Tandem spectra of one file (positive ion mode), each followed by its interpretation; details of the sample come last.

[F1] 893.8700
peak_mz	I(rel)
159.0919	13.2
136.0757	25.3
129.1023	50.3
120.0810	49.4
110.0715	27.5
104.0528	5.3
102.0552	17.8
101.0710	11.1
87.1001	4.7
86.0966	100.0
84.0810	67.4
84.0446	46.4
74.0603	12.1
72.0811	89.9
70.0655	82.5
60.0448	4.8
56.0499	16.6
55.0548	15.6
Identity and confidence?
Low-mass fragments fit 159.0919 C10H11N2+, 136.0757 C8H10NO+, 129.1023 C6H13N2O+, 120.0810 C8H10N+, 110.0715 C5H8N3+, 102.0552 C4H8NO2+, 101.0710 C4H9N2O+, 86.0966 C5H12N+, 84.0810 C5H10N+, 84.0446 C4H6NO+, 74.0603 C3H8NO+, 72.0811 C4H10N+, 70.0655 C4H8N+, 56.0499 C3H6N+, 55.0548 C4H7+. Formula: undetermined. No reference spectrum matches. It comes off at 5.0 min.

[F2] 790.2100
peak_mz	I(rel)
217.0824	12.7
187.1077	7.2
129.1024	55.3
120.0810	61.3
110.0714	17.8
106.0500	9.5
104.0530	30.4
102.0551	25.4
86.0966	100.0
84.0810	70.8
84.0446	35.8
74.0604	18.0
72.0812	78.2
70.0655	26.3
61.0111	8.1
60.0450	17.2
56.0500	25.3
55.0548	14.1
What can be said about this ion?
Low-mass fragments fit 129.1024 C6H13N2O+, 120.0810 C8H10N+, 110.0714 C5H8N3+, 106.0500 C3H8NO3+, 102.0551 C4H8NO2+, 86.0966 C5H12N+, 84.0810 C5H10N+, 84.0446 C4H6NO+, 74.0604 C3H8NO+, 72.0812 C4H10N+, 70.0655 C4H8N+, 60.0450 C2H6NO+, 56.0500 C3H6N+, 55.0548 C4H7+. Formula: undetermined. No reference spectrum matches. It comes off at 5.0 min.

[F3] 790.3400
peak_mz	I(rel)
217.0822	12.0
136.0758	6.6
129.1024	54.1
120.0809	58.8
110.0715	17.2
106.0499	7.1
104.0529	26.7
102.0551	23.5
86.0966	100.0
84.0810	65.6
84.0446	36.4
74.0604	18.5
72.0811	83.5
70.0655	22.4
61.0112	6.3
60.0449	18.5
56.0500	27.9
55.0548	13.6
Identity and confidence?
Low-mass fragments fit 136.0758 C8H10NO+, 129.1024 C6H13N2O+, 120.0809 C8H10N+, 110.0715 C5H8N3+, 106.0499 C3H8NO3+, 102.0551 C4H8NO2+, 86.0966 C5H12N+, 84.0810 C5H10N+, 84.0446 C4H6NO+, 74.0604 C3H8NO+, 72.0811 C4H10N+, 70.0655 C4H8N+, 60.0449 C2H6NO+, 56.0500 C3H6N+, 55.0548 C4H7+. Formula: undetermined. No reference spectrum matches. It comes off at 5.0 min.

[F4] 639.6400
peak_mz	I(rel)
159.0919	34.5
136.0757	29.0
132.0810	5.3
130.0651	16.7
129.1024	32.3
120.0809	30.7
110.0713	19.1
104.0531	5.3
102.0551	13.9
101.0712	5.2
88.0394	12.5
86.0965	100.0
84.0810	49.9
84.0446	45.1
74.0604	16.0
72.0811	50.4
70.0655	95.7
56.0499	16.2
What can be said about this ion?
Formula candidates: C40H83N2O3+ (93% of fragment height). Top candidate: [M+H]+ of C40H82N2O3. Under C40H83N2O3+: fragment formulas: 136.0757 C8H10NO+, 132.0810 C9H10N+, 129.1024 C6H13N2O+, 120.0809 C8H10N+, 102.0551 C4H8NO2+, 101.0712 C4H9N2O+, 88.0394 C3H6NO2+, 86.0965 C5H12N+, 84.0810 C5H10N+, 84.0446 C4H6NO+, 74.0604 C3H8NO+, 72.0811 C4H10N+, 70.0655 C4H8N+, 56.0499 C3H6N+. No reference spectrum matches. It comes off at 5.2 min.

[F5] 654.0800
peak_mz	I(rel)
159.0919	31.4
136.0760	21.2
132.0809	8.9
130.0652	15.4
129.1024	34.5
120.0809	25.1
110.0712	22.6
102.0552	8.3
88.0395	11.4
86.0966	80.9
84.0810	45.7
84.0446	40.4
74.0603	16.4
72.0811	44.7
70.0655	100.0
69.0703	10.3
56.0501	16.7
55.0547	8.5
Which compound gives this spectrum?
Low-mass fragments fit 159.0919 C10H11N2+, 136.0760 C8H10NO+, 132.0809 C9H10N+, 130.0652 C9H8N+, 129.1024 C6H13N2O+, 120.0809 C8H10N+, 110.0712 C5H8N3+, 102.0552 C4H8NO2+, 88.0395 C3H6NO2+, 86.0966 C5H12N+, 84.0810 C5H10N+, 84.0446 C4H6NO+, 74.0603 C3H8NO+, 72.0811 C4H10N+, 70.0655 C4H8N+, 69.0703 C5H9+, 56.0501 C3H6N+, 55.0547 C4H7+. Formula: undetermined. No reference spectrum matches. It comes off at 5.3 min.

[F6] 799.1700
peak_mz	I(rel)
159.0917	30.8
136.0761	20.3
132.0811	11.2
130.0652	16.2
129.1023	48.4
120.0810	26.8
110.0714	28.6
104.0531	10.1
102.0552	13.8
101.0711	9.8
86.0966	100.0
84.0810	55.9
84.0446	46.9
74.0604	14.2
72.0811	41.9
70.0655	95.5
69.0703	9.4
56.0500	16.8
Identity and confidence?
Low-mass fragments fit 159.0917 C10H11N2+, 136.0761 C8H10NO+, 132.0811 C9H10N+, 130.0652 C9H8N+, 129.1023 C6H13N2O+, 120.0810 C8H10N+, 110.0714 C5H8N3+, 102.0552 C4H8NO2+, 101.0711 C4H9N2O+, 86.0966 C5H12N+, 84.0810 C5H10N+, 84.0446 C4H6NO+, 74.0604 C3H8NO+, 72.0811 C4H10N+, 70.0655 C4H8N+, 69.0703 C5H9+, 56.0500 C3H6N+. Formula: undetermined. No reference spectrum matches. It comes off at 5.4 min.

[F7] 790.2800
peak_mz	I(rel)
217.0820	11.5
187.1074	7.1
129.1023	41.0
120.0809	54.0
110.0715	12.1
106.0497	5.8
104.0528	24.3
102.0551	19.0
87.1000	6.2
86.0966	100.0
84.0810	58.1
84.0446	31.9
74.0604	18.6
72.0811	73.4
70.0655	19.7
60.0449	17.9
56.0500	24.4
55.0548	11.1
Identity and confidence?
Low-mass fragments fit 129.1023 C6H13N2O+, 120.0809 C8H10N+, 110.0715 C5H8N3+, 106.0497 C3H8NO3+, 102.0551 C4H8NO2+, 86.0966 C5H12N+, 84.0810 C5H10N+, 84.0446 C4H6NO+, 74.0604 C3H8NO+, 72.0811 C4H10N+, 70.0655 C4H8N+, 60.0449 C2H6NO+, 56.0500 C3H6N+, 55.0548 C4H7+. Formula: undetermined. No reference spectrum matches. It comes off at 5.5 min.

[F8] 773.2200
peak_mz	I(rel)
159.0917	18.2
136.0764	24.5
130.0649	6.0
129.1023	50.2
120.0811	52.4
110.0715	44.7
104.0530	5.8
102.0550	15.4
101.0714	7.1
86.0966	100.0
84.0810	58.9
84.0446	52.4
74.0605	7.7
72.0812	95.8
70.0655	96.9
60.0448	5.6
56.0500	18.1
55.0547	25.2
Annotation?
Low-mass fragments fit 159.0917 C10H11N2+, 136.0764 C8H10NO+, 130.0649 C9H8N+, 129.1023 C6H13N2O+, 120.0811 C8H10N+, 110.0715 C5H8N3+, 102.0550 C4H8NO2+, 101.0714 C4H9N2O+, 86.0966 C5H12N+, 84.0810 C5H10N+, 84.0446 C4H6NO+, 74.0605 C3H8NO+, 72.0812 C4H10N+, 70.0655 C4H8N+, 60.0448 C2H6NO+, 56.0500 C3H6N+, 55.0547 C4H7+. Formula: undetermined. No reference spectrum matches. It comes off at 5.6 min.

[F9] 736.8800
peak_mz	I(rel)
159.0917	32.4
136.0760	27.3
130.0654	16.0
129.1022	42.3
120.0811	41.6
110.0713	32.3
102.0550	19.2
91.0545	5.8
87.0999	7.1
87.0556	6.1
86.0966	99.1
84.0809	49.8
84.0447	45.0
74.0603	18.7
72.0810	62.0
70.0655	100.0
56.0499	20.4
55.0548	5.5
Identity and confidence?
Low-mass fragments fit 159.0917 C10H11N2+, 136.0760 C8H10NO+, 130.0654 C9H8N+, 129.1022 C6H13N2O+, 120.0811 C8H10N+, 110.0713 C5H8N3+, 102.0550 C4H8NO2+, 91.0545 C7H7+, 87.0556 C3H7N2O+, 86.0966 C5H12N+, 84.0809 C5H10N+, 84.0447 C4H6NO+, 74.0603 C3H8NO+, 72.0810 C4H10N+, 70.0655 C4H8N+, 56.0499 C3H6N+, 55.0548 C4H7+. Formula: undetermined. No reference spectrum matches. It comes off at 5.7 min.

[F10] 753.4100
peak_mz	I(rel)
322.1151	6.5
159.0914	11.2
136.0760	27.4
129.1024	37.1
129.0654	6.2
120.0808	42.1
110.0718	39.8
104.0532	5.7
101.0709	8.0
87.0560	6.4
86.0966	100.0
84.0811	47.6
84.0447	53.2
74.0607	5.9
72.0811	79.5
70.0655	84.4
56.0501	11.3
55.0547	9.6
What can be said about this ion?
Low-mass fragments fit 159.0914 C10H11N2+, 136.0760 C8H10NO+, 129.1024 C6H13N2O+, 129.0654 C5H9N2O2+, 120.0808 C8H10N+, 110.0718 C5H8N3+, 101.0709 C4H9N2O+, 87.0560 C3H7N2O+, 86.0966 C5H12N+, 84.0811 C5H10N+, 84.0447 C4H6NO+, 74.0607 C3H8NO+, 72.0811 C4H10N+, 70.0655 C4H8N+, 56.0501 C3H6N+, 55.0547 C4H7+. Formula: undetermined. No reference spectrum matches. It comes off at 5.8 min.

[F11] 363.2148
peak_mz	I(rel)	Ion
363.2144	100.0	C19H32NaO5+ precursor
276.2263	2.8
237.1103	36.8	C11H18NaO4+
235.1308	41.5	C12H20NaO3+
93.0699	3.6	C7H9+
50.9523	2.4
Which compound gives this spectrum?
Likely formula C19H32O5 ([M+Na]+, ion C19H32NaO5+). Estimated probability 0.85. It comes off at 6.0 min.

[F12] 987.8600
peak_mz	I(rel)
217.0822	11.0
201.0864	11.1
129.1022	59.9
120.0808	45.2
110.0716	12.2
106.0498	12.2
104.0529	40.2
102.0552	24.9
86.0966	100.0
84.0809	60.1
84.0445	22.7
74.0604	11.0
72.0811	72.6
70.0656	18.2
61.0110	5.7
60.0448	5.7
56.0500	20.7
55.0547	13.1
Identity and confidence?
Low-mass fragments fit 129.1022 C6H13N2O+, 120.0808 C8H10N+, 110.0716 C5H8N3+, 106.0498 C3H8NO3+, 102.0552 C4H8NO2+, 86.0966 C5H12N+, 84.0809 C5H10N+, 84.0445 C4H6NO+, 74.0604 C3H8NO+, 72.0811 C4H10N+, 70.0656 C4H8N+, 60.0448 C2H6NO+, 56.0500 C3H6N+, 55.0547 C4H7+. Formula: undetermined. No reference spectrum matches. It comes off at 6.0 min.

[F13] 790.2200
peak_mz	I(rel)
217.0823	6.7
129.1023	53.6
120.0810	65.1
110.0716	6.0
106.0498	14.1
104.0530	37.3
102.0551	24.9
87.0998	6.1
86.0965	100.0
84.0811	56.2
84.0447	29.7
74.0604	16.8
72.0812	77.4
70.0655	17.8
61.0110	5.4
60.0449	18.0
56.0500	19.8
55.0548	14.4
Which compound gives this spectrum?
Low-mass fragments fit 129.1023 C6H13N2O+, 120.0810 C8H10N+, 110.0716 C5H8N3+, 106.0498 C3H8NO3+, 102.0551 C4H8NO2+, 86.0965 C5H12N+, 84.0811 C5H10N+, 84.0447 C4H6NO+, 74.0604 C3H8NO+, 72.0812 C4H10N+, 70.0655 C4H8N+, 60.0449 C2H6NO+, 56.0500 C3H6N+, 55.0548 C4H7+. Formula: undetermined. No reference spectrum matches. It comes off at 6.2 min.

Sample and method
Organism: Mus musculus
Mass spectrometer: Q Exactive
Method: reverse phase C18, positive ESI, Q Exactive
Extract: methanol-water (1:1)
Data set: ABX 3D Mouse Plates 1-16
Keywords: 3DMouse
